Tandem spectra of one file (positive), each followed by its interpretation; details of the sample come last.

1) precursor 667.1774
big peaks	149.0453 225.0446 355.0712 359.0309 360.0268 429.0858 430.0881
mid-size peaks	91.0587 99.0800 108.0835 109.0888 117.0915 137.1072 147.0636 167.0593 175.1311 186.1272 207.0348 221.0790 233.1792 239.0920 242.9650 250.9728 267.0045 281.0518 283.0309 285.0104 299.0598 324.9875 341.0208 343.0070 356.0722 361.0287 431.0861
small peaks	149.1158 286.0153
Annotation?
Low-mass fragments fit 149.0453 C6H5N4O+, 137.1072 C8H13N2+, 117.0915 C6H13O2+, 99.0800 C6H11O+. Elutes at 509 s.

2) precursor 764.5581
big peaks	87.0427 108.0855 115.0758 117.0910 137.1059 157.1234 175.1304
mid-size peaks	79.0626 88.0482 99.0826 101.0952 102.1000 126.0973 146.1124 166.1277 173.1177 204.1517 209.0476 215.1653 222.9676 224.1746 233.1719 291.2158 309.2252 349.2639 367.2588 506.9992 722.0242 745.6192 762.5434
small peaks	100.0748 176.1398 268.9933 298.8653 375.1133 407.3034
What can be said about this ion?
Low-mass fragments fit 173.1177 C9H17O3+, 117.0910 C6H13O2+, 115.0758 C6H11O2+. Elutes at 509 s.

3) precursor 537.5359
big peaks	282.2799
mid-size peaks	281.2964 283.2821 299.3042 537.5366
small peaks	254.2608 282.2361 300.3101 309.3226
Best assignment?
[M+H]+ of C34H68N2O2; a weak lead is N-[2-(hexadecanoylamino)ethyl]hexadecanamide, CCCCCCCCCCCCCCCC(=O)NCCNC(=O)CCCCCCCCCCCCCCC or something close to it. Class: Fatty Acyls. This scan alone may not settle the call. Elutes at 509 s.
Assigned peaks: 537.5366: C34H69N2O2+ precursor | 282.2799: C18H36NO+
Chance of each structure for C34H68N2O2 [M+H]+: N-[2-(hexadecanoylamino)ethyl]hexadecanamide, CCCCCCCCCCCCCCCC(=O)NCCNC(=O)CCCCCCCCCCCCCCC (63%) | none of these (37%)

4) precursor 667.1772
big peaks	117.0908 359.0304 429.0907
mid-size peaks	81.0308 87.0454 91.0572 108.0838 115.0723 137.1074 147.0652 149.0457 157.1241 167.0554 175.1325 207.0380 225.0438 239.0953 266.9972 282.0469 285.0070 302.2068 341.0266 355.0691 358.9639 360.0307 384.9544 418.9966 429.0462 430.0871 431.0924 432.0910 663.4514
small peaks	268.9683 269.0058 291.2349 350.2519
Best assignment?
Likely siloxane background ion. This scan alone may not settle the call. Elutes at 509 s.

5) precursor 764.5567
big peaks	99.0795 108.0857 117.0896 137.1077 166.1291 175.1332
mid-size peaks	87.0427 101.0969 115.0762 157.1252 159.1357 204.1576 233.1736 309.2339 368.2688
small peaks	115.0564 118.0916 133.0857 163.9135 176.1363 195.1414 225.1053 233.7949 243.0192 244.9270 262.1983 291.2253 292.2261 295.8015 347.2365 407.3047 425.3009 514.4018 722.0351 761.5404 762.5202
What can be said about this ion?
Low-mass fragments fit 137.1077 C8H13N2+, 133.0857 C6H13O3+. Elutes at 510 s.

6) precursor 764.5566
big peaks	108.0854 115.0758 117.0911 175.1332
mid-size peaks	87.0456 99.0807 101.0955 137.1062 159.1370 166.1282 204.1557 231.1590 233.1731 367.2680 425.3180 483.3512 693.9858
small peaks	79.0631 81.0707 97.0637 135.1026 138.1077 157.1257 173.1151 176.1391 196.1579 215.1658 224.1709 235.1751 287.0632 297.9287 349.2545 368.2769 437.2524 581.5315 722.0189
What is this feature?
Low-mass fragments fit 117.0911 C6H13O2+, 115.0758 C6H11O2+, 99.0807 C6H11O+. Elutes at 511 s.

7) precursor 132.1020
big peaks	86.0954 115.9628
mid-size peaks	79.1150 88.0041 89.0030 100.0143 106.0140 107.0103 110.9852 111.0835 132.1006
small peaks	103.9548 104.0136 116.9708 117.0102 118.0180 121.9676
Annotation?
The ion is C6H14NO2+. Much of the strong signal is not assigned to this ion. Elutes at 511 s.

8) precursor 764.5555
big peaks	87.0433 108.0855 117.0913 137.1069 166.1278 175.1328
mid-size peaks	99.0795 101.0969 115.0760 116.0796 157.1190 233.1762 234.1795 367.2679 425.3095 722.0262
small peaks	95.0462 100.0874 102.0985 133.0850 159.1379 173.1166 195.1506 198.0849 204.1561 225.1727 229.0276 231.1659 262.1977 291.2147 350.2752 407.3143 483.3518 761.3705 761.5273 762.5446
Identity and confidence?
Low-mass fragments fit 137.1069 C8H13N2+, 117.0913 C6H13O2+. Elutes at 512 s.

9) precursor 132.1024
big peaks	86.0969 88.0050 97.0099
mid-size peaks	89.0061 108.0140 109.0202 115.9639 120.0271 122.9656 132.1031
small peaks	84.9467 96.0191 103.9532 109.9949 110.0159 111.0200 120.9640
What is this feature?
[M+H]+ of C6H13NO2; a weak lead is Leucine, CC(C)CC(N)C(=O)O or something close to it. Much of the strong signal is not assigned to this ion. Elutes at 512 s.

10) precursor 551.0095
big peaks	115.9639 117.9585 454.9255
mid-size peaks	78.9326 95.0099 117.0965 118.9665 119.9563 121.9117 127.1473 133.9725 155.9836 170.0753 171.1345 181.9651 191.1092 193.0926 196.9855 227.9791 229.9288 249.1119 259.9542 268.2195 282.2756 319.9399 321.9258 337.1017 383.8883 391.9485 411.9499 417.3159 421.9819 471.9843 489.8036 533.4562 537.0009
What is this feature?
Likely inorganic or metal-containing ion. Elutes at 512 s.

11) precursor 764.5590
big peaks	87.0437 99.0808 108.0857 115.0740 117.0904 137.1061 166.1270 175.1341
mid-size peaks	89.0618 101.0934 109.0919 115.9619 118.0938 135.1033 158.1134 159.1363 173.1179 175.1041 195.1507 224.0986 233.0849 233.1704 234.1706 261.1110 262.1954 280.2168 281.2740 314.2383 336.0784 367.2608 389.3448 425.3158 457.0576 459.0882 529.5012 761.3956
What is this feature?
Low-mass fragments fit 99.0808 C6H11O+, 87.0437 C4H7O2+. Elutes at 513 s.

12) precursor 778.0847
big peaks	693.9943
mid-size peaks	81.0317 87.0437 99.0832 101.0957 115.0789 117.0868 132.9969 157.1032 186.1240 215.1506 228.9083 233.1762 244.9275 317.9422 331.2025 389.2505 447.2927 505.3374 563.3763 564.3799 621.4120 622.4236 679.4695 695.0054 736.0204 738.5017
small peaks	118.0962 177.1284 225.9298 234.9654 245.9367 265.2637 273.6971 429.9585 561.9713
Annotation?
Low-mass fragments fit 101.0957 C6H13O+, 87.0437 C4H7O2+. Elutes at 513 s.

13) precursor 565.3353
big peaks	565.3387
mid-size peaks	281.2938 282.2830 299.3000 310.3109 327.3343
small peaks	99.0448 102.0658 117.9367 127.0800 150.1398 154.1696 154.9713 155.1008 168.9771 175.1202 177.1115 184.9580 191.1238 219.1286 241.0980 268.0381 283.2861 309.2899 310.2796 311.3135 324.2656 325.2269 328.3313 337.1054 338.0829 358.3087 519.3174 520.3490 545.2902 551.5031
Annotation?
Low-mass fragments fit 102.0658 C3H8N3O+. Elutes at 514 s.

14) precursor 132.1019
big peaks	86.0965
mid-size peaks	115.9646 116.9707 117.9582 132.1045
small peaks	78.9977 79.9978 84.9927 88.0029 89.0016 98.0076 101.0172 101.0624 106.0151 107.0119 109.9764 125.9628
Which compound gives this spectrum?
Likely formula C6H13NO2 ([M+H]+, ion C6H14NO2+). Class: Carboxylic acids and derivatives. This scan alone may not settle the call. Elutes at 514 s.
Assigned peaks: 86.0965: C5H12N+
Chance of each structure for C6H13NO2 [M+H]+: Leucine, CC(C)CC(N)C(=O)O (12%) | Isoleucine, CCC(C)C(N)C(=O)O (6%) | Norleucine, CCCCC(N)C(=O)O (4%) | none of these (78%)

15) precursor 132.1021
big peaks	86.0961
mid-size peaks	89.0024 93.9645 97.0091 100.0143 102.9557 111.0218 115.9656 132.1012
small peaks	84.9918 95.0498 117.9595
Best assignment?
The ion is C6H14NO2+. This scan alone may not settle the call. Much of the strong signal is not assigned to this ion. Elutes at 516 s.

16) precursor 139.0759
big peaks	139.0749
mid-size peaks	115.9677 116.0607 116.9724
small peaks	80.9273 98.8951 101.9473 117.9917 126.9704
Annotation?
The ion is C8H11O2+. This scan alone may not settle the call. Elutes at 517 s.

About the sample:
Source: Homo sapiens
Mass spectrometer: maXis
Study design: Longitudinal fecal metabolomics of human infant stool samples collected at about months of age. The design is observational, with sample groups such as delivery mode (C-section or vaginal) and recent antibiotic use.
Clinical group: vaginal birth
Treatment: antibiotic use within <1 month
Extract: 90% EtOH
Material: stool
Dataset: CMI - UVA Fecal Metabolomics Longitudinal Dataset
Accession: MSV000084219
